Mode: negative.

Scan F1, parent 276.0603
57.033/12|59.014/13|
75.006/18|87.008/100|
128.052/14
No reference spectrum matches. No formula scored well. Fragments with one fitting formula: 87.008 C3H3O3-, 59.014 C2H3O2-, 57.033 C3H5O-. tR 1.5 min. CE 30.

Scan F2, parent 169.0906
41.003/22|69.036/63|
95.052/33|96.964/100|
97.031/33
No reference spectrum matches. No formula scored well. The spectrum may be mixed. tR 1.5 min. CE 30.

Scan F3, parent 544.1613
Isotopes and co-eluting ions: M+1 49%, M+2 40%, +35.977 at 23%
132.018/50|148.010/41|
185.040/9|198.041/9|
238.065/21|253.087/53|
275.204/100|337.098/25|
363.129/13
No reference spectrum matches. Tentative formulas, best first: C22H30N3O11S- (score 0.11, explains 100%). tR 1.5 min. CE 30.

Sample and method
Acquired on: ABI Sciex 6600 TripleTOF
Preparation in this study: Frozen holobiont ground, extracted with methanol/acetonitrile/water (2:2:1), dried, reconstituted in acetonitrile/water; HILIC (BEH Amide) LC-MS/MS on TripleTOF 6600, IDA, positive and negative modes.
Sample: method: HILIC, negative mode; run type: pooled QC; chromatography: HILIC; ACQUITY UPLC BEH Amide (100 x 2.1mm,1.7um); sample source: holobiont; material: Holobiont
Project: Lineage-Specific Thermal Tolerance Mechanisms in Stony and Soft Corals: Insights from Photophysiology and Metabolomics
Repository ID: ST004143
